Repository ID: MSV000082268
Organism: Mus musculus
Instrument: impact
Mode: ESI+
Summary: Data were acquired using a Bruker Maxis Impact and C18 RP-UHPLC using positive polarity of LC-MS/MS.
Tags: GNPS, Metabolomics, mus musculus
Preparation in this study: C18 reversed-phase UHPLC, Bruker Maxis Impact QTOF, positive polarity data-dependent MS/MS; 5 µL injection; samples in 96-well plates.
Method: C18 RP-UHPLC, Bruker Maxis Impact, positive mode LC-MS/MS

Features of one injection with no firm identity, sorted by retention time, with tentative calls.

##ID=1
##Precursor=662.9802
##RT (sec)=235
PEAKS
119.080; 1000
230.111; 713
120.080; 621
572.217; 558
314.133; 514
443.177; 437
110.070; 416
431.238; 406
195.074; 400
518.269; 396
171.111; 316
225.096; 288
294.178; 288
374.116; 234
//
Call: By mass alone: 119.080 C4H11N2O2+, 110.070 C5H8N3+.

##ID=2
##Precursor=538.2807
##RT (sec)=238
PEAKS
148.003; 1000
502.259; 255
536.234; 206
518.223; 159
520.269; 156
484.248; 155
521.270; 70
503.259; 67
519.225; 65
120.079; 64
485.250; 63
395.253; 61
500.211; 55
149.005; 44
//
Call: C26H45NNaO7S+; most likely C26H45NO7S as [M+Na]+. No structure assigned. Likely class: Steroids and steroid derivatives. Estimated probability 0.97.
Peaks: 520.269: C26H43NNaO6S+ (H2O lost)
Chance of each structure for C26H45NO7S [M+Na]+: taurohyocholic acid, CC(CCC(=O)NCCS(=O)(=O)O)C1CCC2C3C(O)C(O)C4CC(O)CCC4(C)C3CCC12C: 0.30 | CC(CCC(=O)NCCS(=O)(=O)O)C1CCC2C3C(O)CC4CC(O)CCC4(C)C3C(O)CC12C: 0.04 | CC(CCC(=O)NCCS(=O)(=O)O)C1CCC2C3CC(O)C4CC(O)CCC4(C)C3CC(O)C12C: 0.04 | other: 0.62

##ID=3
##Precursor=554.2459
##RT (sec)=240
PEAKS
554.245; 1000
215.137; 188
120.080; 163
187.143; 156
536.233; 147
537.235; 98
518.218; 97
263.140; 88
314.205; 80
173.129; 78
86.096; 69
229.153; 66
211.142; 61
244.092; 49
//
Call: Mass differences fit H2O to 536.233. By mass alone: 86.096 C5H12N+. Tentative formulas, best first: C30H34F2N3O5+, score 0.17; C27H35F3N3O6+, score 0.11.

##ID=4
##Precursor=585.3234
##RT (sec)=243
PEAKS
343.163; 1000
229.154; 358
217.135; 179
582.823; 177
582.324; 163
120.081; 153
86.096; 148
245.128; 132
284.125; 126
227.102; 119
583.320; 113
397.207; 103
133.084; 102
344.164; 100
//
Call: By mass alone: 86.096 C5H12N+.

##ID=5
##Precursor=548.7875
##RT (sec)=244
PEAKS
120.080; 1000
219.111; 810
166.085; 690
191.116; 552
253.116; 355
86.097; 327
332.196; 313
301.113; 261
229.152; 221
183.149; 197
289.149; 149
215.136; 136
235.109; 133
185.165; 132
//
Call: Unassigned.

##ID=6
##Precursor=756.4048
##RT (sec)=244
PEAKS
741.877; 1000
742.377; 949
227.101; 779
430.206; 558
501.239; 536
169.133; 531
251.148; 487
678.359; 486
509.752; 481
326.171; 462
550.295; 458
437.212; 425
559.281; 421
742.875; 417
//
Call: By mass alone: 169.133 C9H17N2O+.

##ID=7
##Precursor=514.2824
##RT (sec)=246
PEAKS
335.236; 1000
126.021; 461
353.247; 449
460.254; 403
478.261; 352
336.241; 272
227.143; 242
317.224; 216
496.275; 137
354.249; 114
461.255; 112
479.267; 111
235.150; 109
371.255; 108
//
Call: Tentatively 7-oxo-taurodeoxycholate, CC(CCC(=O)NCCS(=O)(=O)O)C1CCC2C3C(=O)CC4CC(O)CCC4(C)C3CC(O)C12C (C26H43NO7S, [M+H]+). Estimated probability 0.69.
Peaks: 126.021: C2H8NO3S+ | 227.143: C16H19O+ | 235.150: C15H23S+ | 317.224: C24H29+ | 335.236: C24H31O+ | 353.247: C24H33O2+ | 371.255: C24H35O3+ | 478.261: C26H40NO5S+ (2 H2O lost)
Chance of each structure for C26H43NO7S [M+H]+: 7-oxo-taurodeoxycholate, CC(CCC(=O)NCCS(=O)(=O)O)C1CCC2C3C(=O)CC4CC(O)CCC4(C)C3CC(O)C12C: 0.69 | other: 0.31

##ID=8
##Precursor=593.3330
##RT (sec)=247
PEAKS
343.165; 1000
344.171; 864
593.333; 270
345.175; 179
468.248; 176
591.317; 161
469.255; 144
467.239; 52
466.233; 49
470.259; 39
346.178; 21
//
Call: C33H45N4O6+; most likely C33H44N4O6 as [M+H]+. No structure assigned. Likely class: Tetrapyrroles and derivatives. Estimated probability 0.88.
Peaks: 343.165: C19H23N2O4+ | 344.171: C19H24N2O4+• | 467.239: C28H35O6+ | 469.255: C28H37O6+ | 593.333: C33H45N4O6+ (precursor)
Chance of each structure for C33H44N4O6 [M+H]+: CCC1=C(C)C(=O)NC1CC1=NC(=Cc2[nH]c(CC3NC(=O)C(CC)C3C)c(C)c2CCC(=O)O)C(CCC(=O)O)=C1C (in silico): 0.12 | CCC=C(C)C(Cc1[nH]c(C=C2N=C(CC3NC(=O)C(C)=C3CC)C(C)=C2CCC(=O)O)c(CCC(=O)O)c1C)NC=O: 0.04 | other: 0.84

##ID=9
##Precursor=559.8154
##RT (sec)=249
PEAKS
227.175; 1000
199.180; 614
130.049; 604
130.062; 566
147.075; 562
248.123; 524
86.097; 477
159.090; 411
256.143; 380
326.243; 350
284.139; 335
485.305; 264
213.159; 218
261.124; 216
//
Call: By mass alone: 147.075 C5H11N2O3+, 130.049 C5H8NO3+, 86.097 C5H12N+.

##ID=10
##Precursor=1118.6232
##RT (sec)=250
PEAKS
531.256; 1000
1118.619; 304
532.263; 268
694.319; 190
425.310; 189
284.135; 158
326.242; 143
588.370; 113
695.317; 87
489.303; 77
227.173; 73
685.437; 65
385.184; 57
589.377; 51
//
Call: Best ion formula, uncertain: C56H84N11O13+. Much of the strong signal is not assigned to this ion.

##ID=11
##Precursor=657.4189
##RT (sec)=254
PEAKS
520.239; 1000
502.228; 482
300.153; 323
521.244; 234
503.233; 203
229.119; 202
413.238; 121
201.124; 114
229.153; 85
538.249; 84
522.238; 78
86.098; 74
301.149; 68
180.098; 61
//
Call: The ion is C31H57N6O9+. A better scan would help confirm this. Much of the strong signal is not assigned to this ion.

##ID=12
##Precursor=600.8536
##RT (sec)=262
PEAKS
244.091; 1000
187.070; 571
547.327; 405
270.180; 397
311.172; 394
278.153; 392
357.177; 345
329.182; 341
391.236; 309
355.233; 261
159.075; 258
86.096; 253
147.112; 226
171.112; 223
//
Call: By mass alone: 159.075 C6H11N2O3+, 147.112 C6H15N2O2+, 86.096 C5H12N+.

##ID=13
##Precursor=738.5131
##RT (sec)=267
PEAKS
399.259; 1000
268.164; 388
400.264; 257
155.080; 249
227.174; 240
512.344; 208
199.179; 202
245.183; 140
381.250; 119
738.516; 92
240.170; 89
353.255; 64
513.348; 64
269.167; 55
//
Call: C37H68N7O8+; most likely C37H67N7O8 as [M+H]+. No structure assigned. Estimated probability 0.86.
Peaks: 155.080: C7H11N2O2+ | 199.179: C11H23N2O+ | 227.174: C12H23N2O2+ | 240.170: C12H22N3O2+ | 268.164: C13H22N3O3+ | 399.259: C19H35N4O5+ | 512.344: C25H46N5O6+ | 738.516: C37H68N7O8+ (precursor)

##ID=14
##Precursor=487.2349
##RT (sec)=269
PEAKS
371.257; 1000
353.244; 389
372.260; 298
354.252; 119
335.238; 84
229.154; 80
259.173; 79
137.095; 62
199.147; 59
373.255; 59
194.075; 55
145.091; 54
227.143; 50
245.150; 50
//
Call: Best ion formula, uncertain: C24H39O8S+. A better scan would help confirm this. Much of the strong signal is not assigned to this ion.

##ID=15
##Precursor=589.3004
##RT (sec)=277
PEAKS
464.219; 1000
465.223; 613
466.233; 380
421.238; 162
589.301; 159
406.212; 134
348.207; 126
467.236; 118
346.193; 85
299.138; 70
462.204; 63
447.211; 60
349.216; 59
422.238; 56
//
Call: C33H41N4O6+; most likely C33H40N4O6 as [M+H]+. No structure assigned. Likely class: Tetrapyrroles and derivatives. Estimated probability 0.86.
Peaks: 299.138: C17H19N2O3+ | 348.207: C24H28O2+• | 349.216: C24H29O2+ | 462.204: C31H28NO3+ | 464.219: C31H30NO3+ | 589.301: C33H41N4O6+ (precursor)
Chance of each structure for C33H40N4O6 [M+H]+: CC=C1C(=CC2=NC(=Cc3[nH]c(CC4NC(=O)C(CC)=C4C)c(C)c3CCC(=O)O)C(CCC(=O)O)=C2C)NC(=O)C1C (in silico): 0.13 | other: 0.87

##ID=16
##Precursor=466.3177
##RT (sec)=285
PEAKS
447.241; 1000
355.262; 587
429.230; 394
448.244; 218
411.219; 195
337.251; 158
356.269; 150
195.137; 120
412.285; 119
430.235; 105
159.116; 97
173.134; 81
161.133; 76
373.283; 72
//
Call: The ion is C26H44NO6+.

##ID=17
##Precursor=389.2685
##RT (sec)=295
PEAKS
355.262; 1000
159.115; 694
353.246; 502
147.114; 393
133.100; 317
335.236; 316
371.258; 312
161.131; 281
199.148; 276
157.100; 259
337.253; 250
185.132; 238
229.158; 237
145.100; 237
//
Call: The ion is C24H37O4+. Estimated probability 0.99.
Peaks: 133.100: C10H13+ | 145.100: C11H13+ | 157.100: C12H13+ | 159.115: C12H15+ | 161.131: C12H17+ | 185.132: C14H17+ | 199.148: C15H19+ | 229.158: C16H21O+ | 335.236: C24H31O+ (3 H2O lost) | 353.246: C24H33O2+ (2 H2O lost) | 371.258: C24H35O3+ (H2O lost)

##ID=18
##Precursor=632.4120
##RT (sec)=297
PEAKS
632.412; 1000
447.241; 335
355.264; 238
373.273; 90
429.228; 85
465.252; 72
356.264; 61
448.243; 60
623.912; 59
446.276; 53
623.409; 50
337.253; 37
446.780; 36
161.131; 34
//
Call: By mass alone: 161.131 C12H17+.

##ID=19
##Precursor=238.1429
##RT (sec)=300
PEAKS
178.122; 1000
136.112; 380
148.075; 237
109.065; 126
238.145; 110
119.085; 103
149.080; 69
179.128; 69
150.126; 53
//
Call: C13H20NO3+; most likely C13H19NO3 as [M+H]+. No structure assigned. Estimated probability 0.89.
Peaks: 109.065: C7H9O+ | 119.085: C9H11+ | 136.112: C9H14N+ | 148.075: C9H10NO+ (C4H10O2 lost) | 178.122: C11H16NO+ (C2H4O2 lost) | 238.145: C13H20NO3+ (precursor)

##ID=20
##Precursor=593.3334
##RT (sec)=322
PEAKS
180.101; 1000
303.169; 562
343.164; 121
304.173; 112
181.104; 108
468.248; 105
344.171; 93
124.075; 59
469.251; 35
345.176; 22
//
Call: Tentatively Urobilinogen, CCC1=C(C)C(Cc2[nH]c(Cc3[nH]c(CC4NC(=O)C(C)=C4CC)c(C)c3CCC(=O)O)c(CCC(=O)O)c2C)NC1=O (C33H44N4O6, [M+H]+). Estimated probability 0.65.
Peaks: 124.075: C7H10NO+ | 180.101: C10H14NO2+ | 303.169: C17H23N2O3+ | 343.164: C19H23N2O4+ | 468.248: C26H34N3O5+
Chance of each structure for C33H44N4O6 [M+H]+: Urobilinogen, CCC1=C(C)C(Cc2[nH]c(Cc3[nH]c(CC4NC(=O)C(C)=C4CC)c(C)c3CCC(=O)O)c(CCC(=O)O)c2C)NC1=O: 0.65 | CCC1=C(C)C(Cc2[nH]c(Cc3[nH]c(CC4NC(=O)C(CC)=C4C)c(C)c3CCC(=O)O)c(CCC(=O)O)c2C)NC1=O: 0.06 | other: 0.29

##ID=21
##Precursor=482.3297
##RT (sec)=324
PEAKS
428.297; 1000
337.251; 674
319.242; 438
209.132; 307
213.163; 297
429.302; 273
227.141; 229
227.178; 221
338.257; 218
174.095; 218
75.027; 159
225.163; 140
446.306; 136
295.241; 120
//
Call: Tentatively CSCCNC(=O)CCC(C)C1CCC2C3C(O)CC4CC(O)CCC4(C)C3CC(O)C12C (C27H47NO4S, [M+H]+). Likely class: Steroids and steroid derivatives. Estimated probability 0.52.
Peaks: 75.027: C3H7S+ | 209.132: C16H17+ | 213.163: C16H21+ | 225.163: C17H21+ | 227.141: C16H19O+ | 227.178: C17H23+ | 319.242: C24H31+ | 337.251: C24H33O+ | 428.297: C27H42NOS+ (3 H2O lost) | 446.306: C27H44NO2S+ (2 H2O lost)
Chance of each structure for C27H47NO4S [M+H]+: CSCCNC(=O)CCC(C)C1CCC2C3C(O)CC4CC(O)CCC4(C)C3CC(O)C12C: 0.52 | CSCCNC(=O)CCC(C)C1CCC2C3C(O)C(O)C4CC(O)CCC4(C)C3CCC12C: 0.09 | other: 0.39

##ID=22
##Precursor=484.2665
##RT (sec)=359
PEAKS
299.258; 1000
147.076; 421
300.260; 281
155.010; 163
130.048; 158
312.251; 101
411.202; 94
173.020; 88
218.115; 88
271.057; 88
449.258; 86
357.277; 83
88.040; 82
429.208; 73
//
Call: A weak lead: LPS 15:0, C21H42NO9P, [M+H]+. Estimated probability 0.66.
Peaks: 155.010: C3H8O5P+ | 173.020: C3H10O6P+ | 271.057: C8H16O8P+ | 299.258: C18H35O3+ | 312.251: C18H34NO3+

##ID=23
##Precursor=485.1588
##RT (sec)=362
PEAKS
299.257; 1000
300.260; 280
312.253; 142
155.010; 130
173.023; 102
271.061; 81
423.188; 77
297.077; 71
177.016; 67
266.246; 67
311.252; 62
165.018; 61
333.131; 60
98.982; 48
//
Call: The ion is C29H25O7+. A better scan would help confirm this. Much of the strong signal is not assigned to this ion.

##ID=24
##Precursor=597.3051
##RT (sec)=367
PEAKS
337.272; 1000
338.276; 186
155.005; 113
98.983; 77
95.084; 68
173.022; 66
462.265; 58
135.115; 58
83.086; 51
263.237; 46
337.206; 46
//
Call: A weak lead: LPI 18:2, C27H49O12P, [M+H]+. Estimated probability 0.65.
Peaks: 83.086: C6H11+ | 98.983: H4O4P+ | 135.115: C10H15+ | 263.237: C18H31O+ | 337.272: C21H37O3+

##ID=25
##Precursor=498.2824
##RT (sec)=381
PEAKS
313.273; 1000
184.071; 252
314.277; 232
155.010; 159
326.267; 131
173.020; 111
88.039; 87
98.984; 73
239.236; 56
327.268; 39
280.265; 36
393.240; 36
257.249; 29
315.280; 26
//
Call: Likely the lipid LPS 16:0 (C22H44NO9P, [M+H]+). Estimated probability 0.75.
Peaks: 88.039: C3H6NO2+ | 98.984: H4O4P+ | 155.010: C3H8O5P+ | 173.020: C3H10O6P+ | 184.071: C5H15NO4P+ | 239.236: C16H31O+ | 313.273: C19H37O3+ | 326.267: C19H36NO3+

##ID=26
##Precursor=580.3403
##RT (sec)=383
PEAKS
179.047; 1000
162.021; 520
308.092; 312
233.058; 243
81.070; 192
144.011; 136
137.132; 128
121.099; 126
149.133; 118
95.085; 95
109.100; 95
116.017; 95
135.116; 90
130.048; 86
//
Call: [M+H]+ of C30H49N3O6S; a weak lead is CC(C)=CCCC(C)=CCCC(C)=CCCC(C)=CCSCC(NC(=O)CCC(N)C(=O)O)C(=O)NCC(=O)O or something close to it. Estimated probability 0.63.
Peaks: 81.070: C6H9+ | 95.085: C7H11+ | 109.100: C8H13+ | 116.017: C4H6NOS+ | 135.116: C10H15+ | 137.132: C10H17+ | 144.011: C5H6NO2S+ | 162.021: C5H8NO3S+ | 179.047: C5H11N2O3S+ | 308.092: C15H18NO4S+
Chance of each structure for C30H49N3O6S [M+H]+: CC(C)=CCCC(C)=CCCC(C)=CCCC(C)=CCSCC(NC(=O)CCC(N)C(=O)O)C(=O)NCC(=O)O: 0.63 | CC(C)=CCCC(C)=CCCC(C)=CCCC(C)=CCNC(CCC(=O)NC(CS)C(=O)NCC(=O)O)C(=O)O: 0.09 | other: 0.28

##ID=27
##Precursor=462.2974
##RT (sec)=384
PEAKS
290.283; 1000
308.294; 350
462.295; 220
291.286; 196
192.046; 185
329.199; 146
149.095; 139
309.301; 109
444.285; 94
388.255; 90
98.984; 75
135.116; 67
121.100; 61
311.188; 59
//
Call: Likely the lipid LPE O-18:3 (C23H44NO6P, [M+H]+). Estimated probability 0.85.
Peaks: 98.984: H4O4P+ | 121.100: C9H13+ | 135.116: C10H15+ | 149.095: C10H13O+ | 290.283: C20H36N+ | 308.294: C20H38NO+ | 444.285: C23H43NO5P+ (H2O lost) | 462.295: C23H45NO6P+ (precursor)

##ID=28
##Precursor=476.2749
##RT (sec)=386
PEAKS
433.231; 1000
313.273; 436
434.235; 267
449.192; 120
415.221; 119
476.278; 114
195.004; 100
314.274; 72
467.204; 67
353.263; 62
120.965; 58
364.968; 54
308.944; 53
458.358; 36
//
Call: A weak lead: LPE 16:0, C21H44NO7P, [M+Na]+. Estimated probability 0.58.
Peaks: 313.273: C19H37O3+ | 353.263: C19H38NaO4+ | 415.221: C19H37NaO6P+ (C2H7NO lost) | 433.231: C19H39NaO7P+ (C2H5N lost) | 476.278: C21H44NNaO7P+ (precursor)

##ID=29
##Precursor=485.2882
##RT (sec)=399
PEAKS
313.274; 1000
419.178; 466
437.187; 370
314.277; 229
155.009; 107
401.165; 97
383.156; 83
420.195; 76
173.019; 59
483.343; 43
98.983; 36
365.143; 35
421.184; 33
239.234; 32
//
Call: Best ion formula, uncertain: C22H46O9P+. A better scan would help confirm this.
